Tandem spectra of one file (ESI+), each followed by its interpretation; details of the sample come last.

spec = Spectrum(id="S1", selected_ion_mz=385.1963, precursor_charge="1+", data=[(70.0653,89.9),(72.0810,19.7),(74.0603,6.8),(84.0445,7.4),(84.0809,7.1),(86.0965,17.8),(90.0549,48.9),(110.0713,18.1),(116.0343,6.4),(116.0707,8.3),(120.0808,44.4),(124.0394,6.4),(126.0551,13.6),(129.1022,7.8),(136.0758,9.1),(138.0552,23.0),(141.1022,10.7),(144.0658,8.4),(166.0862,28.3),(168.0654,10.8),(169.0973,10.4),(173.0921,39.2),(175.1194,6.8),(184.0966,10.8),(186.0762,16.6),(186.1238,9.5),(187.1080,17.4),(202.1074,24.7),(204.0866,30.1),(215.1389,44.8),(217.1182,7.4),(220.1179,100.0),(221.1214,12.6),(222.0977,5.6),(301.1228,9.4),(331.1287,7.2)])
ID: Small ions: 144.0658 C6H10NO3+, 120.0808 C8H10N+, 116.0707 C5H10NO2+, 116.0343 C4H6NO3+, 90.0549 C3H8NO2+, 86.0965 C5H12N+, 84.0809 C5H10N+, 84.0445 C4H6NO+, 74.0603 C3H8NO+, 72.0810 C4H10N+, 70.0653 C4H8N+. Possible markers: 120.0808 (phenylalanine immonium), 86.0965 (leucine or isoleucine immonium), 70.0653 (proline immonium). Candidate ion formulas, none certain: C18H29N2O7+ 0.19. Elutes at 37 s.

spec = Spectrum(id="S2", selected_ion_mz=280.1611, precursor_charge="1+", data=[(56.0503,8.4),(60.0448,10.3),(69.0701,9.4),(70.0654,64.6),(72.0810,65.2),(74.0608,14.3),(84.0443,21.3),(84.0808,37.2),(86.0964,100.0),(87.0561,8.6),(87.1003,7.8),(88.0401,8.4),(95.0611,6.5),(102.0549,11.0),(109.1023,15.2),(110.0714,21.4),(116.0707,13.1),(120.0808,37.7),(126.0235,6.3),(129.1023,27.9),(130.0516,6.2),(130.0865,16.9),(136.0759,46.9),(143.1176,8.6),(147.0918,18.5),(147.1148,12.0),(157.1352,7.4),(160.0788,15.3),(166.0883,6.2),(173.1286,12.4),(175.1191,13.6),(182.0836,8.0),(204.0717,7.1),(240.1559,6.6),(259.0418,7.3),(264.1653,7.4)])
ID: Small ions: 116.0707 C5H10NO2+, 102.0549 C4H8NO2+, 95.0611 C5H7N2+, 87.0561 C3H7N2O+, 86.0964 C5H12N+, 84.0808 C5H10N+, 84.0443 C4H6NO+, 74.0608 C3H8NO+, 72.0810 C4H10N+, 70.0654 C4H8N+, 69.0701 C5H9+, 60.0448 C2H6NO+, 56.0503 C3H6N+. Possible markers: 86.0964 (leucine or isoleucine immonium), 84.0808 (lysine or pipecolate immonium), 84.0443 (glutamate or glutamine fragment). Candidate ion formulas, none certain: C9H22N5O5+ 0.14. Elutes at 94 s.

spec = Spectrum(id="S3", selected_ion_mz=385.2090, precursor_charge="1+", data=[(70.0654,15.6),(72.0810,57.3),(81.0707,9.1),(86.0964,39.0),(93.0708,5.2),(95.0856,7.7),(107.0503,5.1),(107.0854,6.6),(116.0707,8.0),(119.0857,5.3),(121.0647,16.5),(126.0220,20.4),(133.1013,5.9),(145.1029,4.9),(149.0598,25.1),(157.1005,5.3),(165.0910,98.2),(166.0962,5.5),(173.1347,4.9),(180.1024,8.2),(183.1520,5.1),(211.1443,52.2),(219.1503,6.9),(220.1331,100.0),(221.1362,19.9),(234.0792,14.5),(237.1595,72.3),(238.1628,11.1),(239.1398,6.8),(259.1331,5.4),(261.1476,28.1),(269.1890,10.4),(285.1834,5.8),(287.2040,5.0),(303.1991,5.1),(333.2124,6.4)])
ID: Tentative composition C22H29N2O4+. Estimated probability 0.78. Elutes at 183 s.
Peaks:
- 70.0654 C4H8N+
- 72.0810 C4H10N+
- 81.0707 C6H9+
- 86.0964 C5H12N+
- 93.0708 C7H9+
- 95.0856 C7H11+
- 107.0503 C7H7O+
- 107.0854 C8H11+
- 116.0707 C5H10NO2+
- 119.0857 C9H11+
- 121.0647 C8H9O+
- 133.1013 C10H13+
- 149.0598 C9H9O2+
- 157.1005 C12H13+
- 165.0910 C10H13O2+
- 180.1024 C10H14NO2+
- 211.1443 C11H19N2O2+
- 219.1503 C13H19N2O+
- 220.1331 C13H18NO2+
- 237.1595 C13H21N2O2+
- 239.1398 C12H19N2O3+
- 259.1331 C16H19O3+
- 261.1476 C16H21O3+
- 269.1890 C19H25O+
- 285.1834 C19H25O2+

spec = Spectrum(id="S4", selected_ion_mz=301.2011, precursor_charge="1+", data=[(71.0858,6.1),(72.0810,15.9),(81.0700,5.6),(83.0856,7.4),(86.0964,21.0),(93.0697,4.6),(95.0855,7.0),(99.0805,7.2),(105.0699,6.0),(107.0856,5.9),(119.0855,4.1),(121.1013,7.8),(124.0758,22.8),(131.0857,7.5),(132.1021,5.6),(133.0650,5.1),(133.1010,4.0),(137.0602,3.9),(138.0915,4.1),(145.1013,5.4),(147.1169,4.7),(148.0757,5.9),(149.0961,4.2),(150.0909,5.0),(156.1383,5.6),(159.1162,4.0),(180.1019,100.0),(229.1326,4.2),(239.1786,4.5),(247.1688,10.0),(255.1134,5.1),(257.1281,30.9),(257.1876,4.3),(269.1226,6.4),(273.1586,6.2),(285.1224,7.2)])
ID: Neutral losses: 3 H2O to 247.1688. Small ions: 121.1013 C9H13+, 107.0856 C8H11+, 95.0855 C7H11+, 86.0964 C5H12N+, 83.0856 C6H11+, 81.0700 C6H9+, 72.0810 C4H10N+, 71.0858 C5H11+. Possible markers: 86.0964 (leucine or isoleucine immonium). Elutes at 191 s.

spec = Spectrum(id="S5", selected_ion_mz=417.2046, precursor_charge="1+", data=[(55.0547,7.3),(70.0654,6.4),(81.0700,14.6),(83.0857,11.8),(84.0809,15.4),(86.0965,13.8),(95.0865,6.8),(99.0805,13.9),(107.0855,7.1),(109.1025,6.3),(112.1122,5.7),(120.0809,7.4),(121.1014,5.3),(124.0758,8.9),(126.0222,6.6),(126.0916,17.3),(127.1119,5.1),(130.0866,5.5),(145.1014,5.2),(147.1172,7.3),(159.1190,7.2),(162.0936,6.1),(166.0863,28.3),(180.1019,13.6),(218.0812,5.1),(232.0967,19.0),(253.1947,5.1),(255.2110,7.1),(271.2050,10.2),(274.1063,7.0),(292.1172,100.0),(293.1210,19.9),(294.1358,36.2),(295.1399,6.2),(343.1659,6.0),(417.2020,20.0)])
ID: Small ions: 147.1172 C11H15+, 145.1014 C11H13+, 121.1014 C9H13+, 120.0809 C8H10N+, 112.1122 C7H14N+, 107.0855 C8H11+, 95.0865 C7H11+, 86.0965 C5H12N+, 84.0809 C5H10N+, 83.0857 C6H11+, 81.0700 C6H9+, 70.0654 C4H8N+, 55.0547 C4H7+. Possible markers: 84.0809 (lysine or pipecolate immonium). Elutes at 211 s.

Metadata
Source: Mus musculus
MS platform: Q-Exactive
Preparation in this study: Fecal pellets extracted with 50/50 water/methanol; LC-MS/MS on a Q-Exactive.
Sample: genotype: LDLR knockout; treatment: room air control; medium: high-fat diet; extract: 50/50 water/methanol; cage: 3; latitude and longitude as deposited: 32.84 N, 117.26 W; time: collection 9; material: feces; dose: 8 weeks; setting: On counter
Study: Mouse Fecal Metabolites
Keywords: Mouse, Fecal, Feces
Repository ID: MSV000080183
